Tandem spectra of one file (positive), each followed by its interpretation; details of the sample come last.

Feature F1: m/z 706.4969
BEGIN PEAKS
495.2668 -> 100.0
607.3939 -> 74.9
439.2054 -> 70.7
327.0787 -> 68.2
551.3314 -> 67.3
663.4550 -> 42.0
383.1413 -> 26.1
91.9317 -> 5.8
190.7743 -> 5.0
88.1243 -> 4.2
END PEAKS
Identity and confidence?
Candidate ion formulas, none certain: C44H69NO4P+ (score 0.09, explains 89%). Observed at 876 s.

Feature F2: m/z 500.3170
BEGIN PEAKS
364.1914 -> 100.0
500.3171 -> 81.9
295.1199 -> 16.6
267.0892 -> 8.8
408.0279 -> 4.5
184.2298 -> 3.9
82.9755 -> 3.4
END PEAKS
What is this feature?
Candidate ion formulas, none certain: C33H42NO3+ (score 0.32, explains 74%). Observed at 877 s.

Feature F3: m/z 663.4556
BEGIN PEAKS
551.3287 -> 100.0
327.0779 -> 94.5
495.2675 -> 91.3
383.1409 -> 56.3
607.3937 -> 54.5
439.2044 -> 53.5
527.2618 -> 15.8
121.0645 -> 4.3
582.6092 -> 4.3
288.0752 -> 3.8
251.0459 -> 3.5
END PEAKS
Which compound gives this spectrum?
Candidate ion formulas, none certain: C42H64O4P+ (score 0.39, explains 87%). Mass differences fit C4H8 to 607.3937. Observed at 880 s.

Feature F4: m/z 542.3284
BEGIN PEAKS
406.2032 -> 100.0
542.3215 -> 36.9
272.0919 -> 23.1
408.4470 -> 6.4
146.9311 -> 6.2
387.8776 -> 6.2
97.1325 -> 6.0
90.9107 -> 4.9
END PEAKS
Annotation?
Candidate ion formulas, none certain: C35H44NO4+ (score 0.21, explains 55%). Observed at 881 s.

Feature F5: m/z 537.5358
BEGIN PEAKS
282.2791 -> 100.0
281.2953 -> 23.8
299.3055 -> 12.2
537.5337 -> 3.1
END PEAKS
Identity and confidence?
Likely N-[2-(hexadecanoylamino)ethyl]hexadecanamide, CCCCCCCCCCCCCCCC(=O)NCCNC(=O)CCCCCCCCCCCCCCC or a close isomer (C34H68N2O2, [M+H]+). Estimated probability 0.73. Observed at 886 s.
Annotated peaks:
- 537.5337: C34H69N2O2+ (precursor)
- 299.3055: C18H39N2O+
- 282.2791: C18H36NO+
- 281.2953: C18H37N2+
Possible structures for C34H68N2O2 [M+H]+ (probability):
- 73% N-[2-(hexadecanoylamino)ethyl]hexadecanamide, CCCCCCCCCCCCCCCC(=O)NCCNC(=O)CCCCCCCCCCCCCCC
- 4% 2-hexyl-N-[2-(2-hexyldecanoylamino)ethyl]decanamide, CCCCCCCCC(CCCCCC)C(=O)NCCNC(=O)C(CCCCCC)CCCCCCCC
- 23% not listed

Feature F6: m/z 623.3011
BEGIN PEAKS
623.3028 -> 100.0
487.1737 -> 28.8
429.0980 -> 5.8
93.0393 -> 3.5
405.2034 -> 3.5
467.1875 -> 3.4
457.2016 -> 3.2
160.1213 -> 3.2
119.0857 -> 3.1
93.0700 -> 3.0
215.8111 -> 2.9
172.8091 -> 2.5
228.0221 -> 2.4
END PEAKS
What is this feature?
Low-mass fragments fit 119.0857 C9H11+, 93.0700 C7H9+. Observed at 899 s.

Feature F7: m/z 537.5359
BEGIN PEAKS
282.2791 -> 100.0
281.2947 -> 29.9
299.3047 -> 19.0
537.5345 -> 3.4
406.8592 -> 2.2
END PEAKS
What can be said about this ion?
Likely N-[2-(hexadecanoylamino)ethyl]hexadecanamide, CCCCCCCCCCCCCCCC(=O)NCCNC(=O)CCCCCCCCCCCCCCC or a close isomer (C34H68N2O2, [M+H]+). Estimated probability 0.73. Observed at 903 s.
Annotated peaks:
- 537.5345: C34H69N2O2+ (precursor)
- 299.3047: C18H39N2O+
- 282.2791: C18H36NO+
- 281.2947: C18H37N2+
Possible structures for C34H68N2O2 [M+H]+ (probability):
- 73% N-[2-(hexadecanoylamino)ethyl]hexadecanamide, CCCCCCCCCCCCCCCC(=O)NCCNC(=O)CCCCCCCCCCCCCCC
- 4% 2-hexyl-N-[2-(2-hexyldecanoylamino)ethyl]decanamide, CCCCCCCCC(CCCCCC)C(=O)NCCNC(=O)C(CCCCCC)CCCCCCCC
- 23% not listed

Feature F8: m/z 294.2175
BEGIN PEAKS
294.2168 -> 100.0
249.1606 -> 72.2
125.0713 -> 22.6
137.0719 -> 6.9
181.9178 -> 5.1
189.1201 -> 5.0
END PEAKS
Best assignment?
Candidate ion formulas, none certain: C16H28N3O2+ (score 0.63, explains 78%). Top candidate: [M+H]+ of C16H27N3O2. Under C16H28N3O2+: peaks explained: 249.1606 C14H21N2O2+, 137.0719 C7H9N2O+, 125.0713 C6H9N2O+. Mass differences fit C2H7N to 249.1606. Observed at 908 s.

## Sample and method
Source: Solanum lycopersicum
Instrument: Q Exactive
Study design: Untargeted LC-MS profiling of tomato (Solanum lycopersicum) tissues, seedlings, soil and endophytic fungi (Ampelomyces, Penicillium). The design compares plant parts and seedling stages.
Extract: moist swab (50% ethanol)
Material: Surface
Method: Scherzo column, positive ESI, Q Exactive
Dataset: Tomato Endophyte Positive Mode
Repository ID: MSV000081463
